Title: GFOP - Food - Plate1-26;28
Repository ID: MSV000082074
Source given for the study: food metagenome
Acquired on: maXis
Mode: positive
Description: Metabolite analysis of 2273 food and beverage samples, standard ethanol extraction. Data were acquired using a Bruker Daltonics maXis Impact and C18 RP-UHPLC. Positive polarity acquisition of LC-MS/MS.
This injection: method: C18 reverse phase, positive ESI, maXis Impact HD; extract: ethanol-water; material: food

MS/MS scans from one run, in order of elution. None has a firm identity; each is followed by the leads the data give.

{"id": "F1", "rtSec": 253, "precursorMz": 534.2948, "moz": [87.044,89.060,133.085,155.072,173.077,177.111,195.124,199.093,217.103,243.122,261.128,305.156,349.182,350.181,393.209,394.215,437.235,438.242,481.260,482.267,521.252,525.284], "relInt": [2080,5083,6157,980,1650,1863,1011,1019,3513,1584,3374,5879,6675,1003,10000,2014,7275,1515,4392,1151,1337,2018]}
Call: Small ions: 89.060 C4H9O2+, 87.044 C4H7O2+. Commonly read as 89.060 (polyethylene glycol unit), though other structures fit. No confident formula. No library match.

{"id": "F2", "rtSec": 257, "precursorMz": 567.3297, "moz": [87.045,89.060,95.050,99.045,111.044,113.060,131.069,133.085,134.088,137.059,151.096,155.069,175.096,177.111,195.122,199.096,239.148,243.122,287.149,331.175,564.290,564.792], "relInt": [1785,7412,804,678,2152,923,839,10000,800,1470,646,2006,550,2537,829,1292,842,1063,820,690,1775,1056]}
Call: Small ions: 89.060 C4H9O2+, 87.045 C4H7O2+. Commonly read as 89.060 (polyethylene glycol unit), though other structures fit. Tentative formulas, best first: C34H47O7+ 0.18. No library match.

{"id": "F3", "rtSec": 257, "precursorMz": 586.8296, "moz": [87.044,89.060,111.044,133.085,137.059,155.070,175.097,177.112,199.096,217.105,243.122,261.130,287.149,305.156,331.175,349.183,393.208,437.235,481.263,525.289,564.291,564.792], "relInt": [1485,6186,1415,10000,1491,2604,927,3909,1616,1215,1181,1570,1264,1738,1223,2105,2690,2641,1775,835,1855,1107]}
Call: Small ions: 89.060 C4H9O2+, 87.044 C4H7O2+. Commonly read as 89.060 (polyethylene glycol unit), though other structures fit. No confident formula. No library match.

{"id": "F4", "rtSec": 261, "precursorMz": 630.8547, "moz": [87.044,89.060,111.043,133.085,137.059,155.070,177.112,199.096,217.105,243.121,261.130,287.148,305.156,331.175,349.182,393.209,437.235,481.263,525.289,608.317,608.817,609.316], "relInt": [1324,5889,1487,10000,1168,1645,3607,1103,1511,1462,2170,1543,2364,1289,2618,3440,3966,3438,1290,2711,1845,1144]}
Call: Small ions: 89.060 C4H9O2+, 87.044 C4H7O2+. Commonly read as 89.060 (polyethylene glycol unit), though other structures fit. No confident formula. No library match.

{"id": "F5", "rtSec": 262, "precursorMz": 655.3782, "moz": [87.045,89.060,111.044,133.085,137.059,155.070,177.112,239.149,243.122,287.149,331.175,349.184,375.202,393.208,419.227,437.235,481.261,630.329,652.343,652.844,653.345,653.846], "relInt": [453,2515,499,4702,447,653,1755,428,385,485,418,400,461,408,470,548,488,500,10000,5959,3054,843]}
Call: Tentative composition C40H51N2O6+. This spectrum alone may not be enough to confirm it.

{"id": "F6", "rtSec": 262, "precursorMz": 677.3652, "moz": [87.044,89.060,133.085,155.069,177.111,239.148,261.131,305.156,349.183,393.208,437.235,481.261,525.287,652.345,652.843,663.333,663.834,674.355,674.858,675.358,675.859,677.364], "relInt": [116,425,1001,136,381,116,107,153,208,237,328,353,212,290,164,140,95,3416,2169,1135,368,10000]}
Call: Ion formula C36H49N6O7+; adduct and structure open. A better scan would help confirm this.

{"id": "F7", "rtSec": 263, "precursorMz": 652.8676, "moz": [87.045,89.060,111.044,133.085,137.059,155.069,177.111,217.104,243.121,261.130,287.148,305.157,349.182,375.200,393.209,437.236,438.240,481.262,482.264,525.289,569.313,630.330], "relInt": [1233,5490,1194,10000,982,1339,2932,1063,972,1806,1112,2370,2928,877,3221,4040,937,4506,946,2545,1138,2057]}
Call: Small ions: 89.060 C4H9O2+, 87.045 C4H7O2+. Commonly read as 89.060 (polyethylene glycol unit), though other structures fit. No confident formula. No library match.

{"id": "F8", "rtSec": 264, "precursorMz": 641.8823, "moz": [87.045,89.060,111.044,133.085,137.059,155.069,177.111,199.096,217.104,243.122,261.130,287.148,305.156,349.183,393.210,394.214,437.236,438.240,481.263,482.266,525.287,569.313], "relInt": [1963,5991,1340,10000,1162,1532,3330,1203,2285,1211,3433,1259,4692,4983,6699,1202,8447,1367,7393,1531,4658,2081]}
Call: Small ions: 89.060 C4H9O2+, 87.045 C4H7O2+. Commonly read as 89.060 (polyethylene glycol unit), though other structures fit. No confident formula. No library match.

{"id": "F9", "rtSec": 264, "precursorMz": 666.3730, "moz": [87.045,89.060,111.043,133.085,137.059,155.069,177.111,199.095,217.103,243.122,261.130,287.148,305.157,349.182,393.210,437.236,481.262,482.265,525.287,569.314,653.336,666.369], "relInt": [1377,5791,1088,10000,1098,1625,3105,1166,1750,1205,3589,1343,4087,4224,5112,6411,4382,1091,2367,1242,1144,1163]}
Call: Small ions: 89.060 C4H9O2+, 87.045 C4H7O2+. Commonly read as 89.060 (polyethylene glycol unit), though other structures fit. No confident formula. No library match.

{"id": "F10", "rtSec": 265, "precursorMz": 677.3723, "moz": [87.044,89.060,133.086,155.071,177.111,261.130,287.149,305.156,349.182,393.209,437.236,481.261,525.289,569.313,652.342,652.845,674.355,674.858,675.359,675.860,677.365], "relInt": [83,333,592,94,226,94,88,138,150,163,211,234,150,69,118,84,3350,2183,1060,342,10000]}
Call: Tentative composition C36H49N6O7+. A better scan would help confirm this.

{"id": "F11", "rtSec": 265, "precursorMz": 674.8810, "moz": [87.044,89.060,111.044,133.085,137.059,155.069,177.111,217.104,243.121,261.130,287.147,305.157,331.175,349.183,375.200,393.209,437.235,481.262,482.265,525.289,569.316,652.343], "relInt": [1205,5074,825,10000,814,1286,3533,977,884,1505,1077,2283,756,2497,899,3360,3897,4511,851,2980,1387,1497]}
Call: Small ions: 89.060 C4H9O2+, 87.044 C4H7O2+. Commonly read as 89.060 (polyethylene glycol unit), though other structures fit. No confident formula. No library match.

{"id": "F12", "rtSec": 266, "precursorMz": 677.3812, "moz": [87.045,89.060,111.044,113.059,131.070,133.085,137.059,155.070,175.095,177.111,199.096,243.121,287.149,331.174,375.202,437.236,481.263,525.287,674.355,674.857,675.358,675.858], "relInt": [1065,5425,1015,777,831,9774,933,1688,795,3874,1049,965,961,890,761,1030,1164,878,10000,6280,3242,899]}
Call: Small ions: 89.060 C4H9O2+, 87.045 C4H7O2+. Commonly read as 89.060 (polyethylene glycol unit), though other structures fit. No confident formula. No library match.

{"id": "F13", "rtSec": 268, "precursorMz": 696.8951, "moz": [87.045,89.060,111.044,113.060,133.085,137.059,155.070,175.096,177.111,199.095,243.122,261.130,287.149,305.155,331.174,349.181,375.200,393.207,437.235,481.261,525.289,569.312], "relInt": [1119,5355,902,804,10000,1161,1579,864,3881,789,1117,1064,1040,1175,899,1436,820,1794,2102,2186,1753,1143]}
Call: Small ions: 89.060 C4H9O2+, 87.045 C4H7O2+. Commonly read as 89.060 (polyethylene glycol unit), though other structures fit. No confident formula. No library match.

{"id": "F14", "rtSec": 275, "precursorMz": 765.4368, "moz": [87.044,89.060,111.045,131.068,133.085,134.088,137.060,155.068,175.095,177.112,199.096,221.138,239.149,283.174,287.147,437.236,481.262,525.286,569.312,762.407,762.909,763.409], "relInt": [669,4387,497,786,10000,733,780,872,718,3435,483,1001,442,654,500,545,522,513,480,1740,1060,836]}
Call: Small ions: 89.060 C4H9O2+, 87.044 C4H7O2+. Commonly read as 89.060 (polyethylene glycol unit), though other structures fit. No confident formula. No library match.

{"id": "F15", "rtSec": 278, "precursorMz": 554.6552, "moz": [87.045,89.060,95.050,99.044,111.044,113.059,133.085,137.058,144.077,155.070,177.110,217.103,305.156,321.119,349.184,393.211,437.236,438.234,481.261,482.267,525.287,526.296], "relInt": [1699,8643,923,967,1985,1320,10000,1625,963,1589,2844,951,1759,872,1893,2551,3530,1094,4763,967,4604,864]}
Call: Small ions: 89.060 C4H9O2+, 87.045 C4H7O2+. Commonly read as 89.060 (polyethylene glycol unit), though other structures fit. No confident formula. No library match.

{"id": "F16", "rtSec": 280, "precursorMz": 569.3304, "moz": [87.046,89.061,91.046,111.045,113.060,133.085,137.058,155.070,177.113,199.092,261.127,305.158,321.119,331.174,349.181,393.209,437.235,481.263,482.263,525.290,526.292,533.276], "relInt": [768,7285,1168,1042,1047,10000,1274,1108,3103,917,1084,1177,851,917,1420,2759,3220,4695,1512,3687,1089,922], "ann": ["","","","C6H7O2+","C6H9O2+","","","C8H11O3+","","C5H15N2O6+","C19H17O+","","C14H17N4O5+","C17H23N4O3+","C23H25O3+","C19H29N4O5+","","C30H33N4O2+","","C30H41N2O6+","",""]}
Call: Tentative composition C31H45N4O6+. This ion alone may not settle the call. (p = 0.59)

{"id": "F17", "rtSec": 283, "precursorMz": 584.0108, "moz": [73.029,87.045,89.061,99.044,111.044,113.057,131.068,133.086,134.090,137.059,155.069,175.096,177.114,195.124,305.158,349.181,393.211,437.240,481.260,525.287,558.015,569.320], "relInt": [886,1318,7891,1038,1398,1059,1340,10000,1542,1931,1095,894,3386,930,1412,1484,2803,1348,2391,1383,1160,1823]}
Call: Small ions: 89.061 C4H9O2+, 87.045 C4H7O2+, 73.029 C3H5O2+. Commonly read as 89.061 (polyethylene glycol unit), though other structures fit. No confident formula. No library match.

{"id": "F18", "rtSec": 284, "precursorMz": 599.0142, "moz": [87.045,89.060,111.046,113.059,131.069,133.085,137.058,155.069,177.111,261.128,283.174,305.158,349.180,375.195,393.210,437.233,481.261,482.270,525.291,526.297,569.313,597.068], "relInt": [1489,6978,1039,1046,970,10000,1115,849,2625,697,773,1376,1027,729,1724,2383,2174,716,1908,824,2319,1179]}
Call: Small ions: 89.060 C4H9O2+, 87.045 C4H7O2+. Commonly read as 89.060 (polyethylene glycol unit), though other structures fit. No confident formula. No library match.

{"id": "F19", "rtSec": 393, "precursorMz": 597.3056, "moz": [81.070,95.086,98.985,109.101,123.116,135.115,155.010,161.131,173.020,261.035,263.235,335.071,337.274,338.278,339.280], "relInt": [201,280,675,314,254,224,1180,234,384,596,714,410,10000,2292,341], "ann": ["","","H4O4P+","","","","C3H8O5P+","","","","C18H31O+","C9H20O11P+","C21H37O3+","",""]}
Call: Tentatively the lipid LPI 18:2 (C27H49O12P, [M+H]+). (p = 0.67)

{"id": "F20", "rtSec": 404, "precursorMz": 573.3043, "moz": [95.086,98.986,109.101,155.009,173.020,239.236,261.038,313.273,314.277,315.285,393.248,401.287], "relInt": [314,265,335,1193,269,362,207,10000,1704,215,385,209], "ann": ["","","","C3H8O5P+","","","","C19H37O3+","","","",""]}
Call: Probably LPI 16:0, C25H49O12P, as [M+H]+. (p = 0.90)

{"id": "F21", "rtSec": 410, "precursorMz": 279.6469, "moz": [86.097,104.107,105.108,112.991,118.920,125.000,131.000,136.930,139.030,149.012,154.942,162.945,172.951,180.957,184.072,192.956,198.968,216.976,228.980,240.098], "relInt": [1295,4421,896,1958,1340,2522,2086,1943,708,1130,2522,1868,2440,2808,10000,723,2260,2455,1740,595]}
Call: No confident formula. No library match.

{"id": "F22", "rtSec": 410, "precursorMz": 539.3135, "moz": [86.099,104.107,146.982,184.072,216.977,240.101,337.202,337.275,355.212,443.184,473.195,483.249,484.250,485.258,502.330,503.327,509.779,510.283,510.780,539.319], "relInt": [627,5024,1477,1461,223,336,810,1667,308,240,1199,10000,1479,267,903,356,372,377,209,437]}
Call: Neutral losses: C4H8 to 483.249. Small ions: 104.107 C5H14NO+. Commonly read as 104.107 (choline), though other structures fit. No confident formula. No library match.
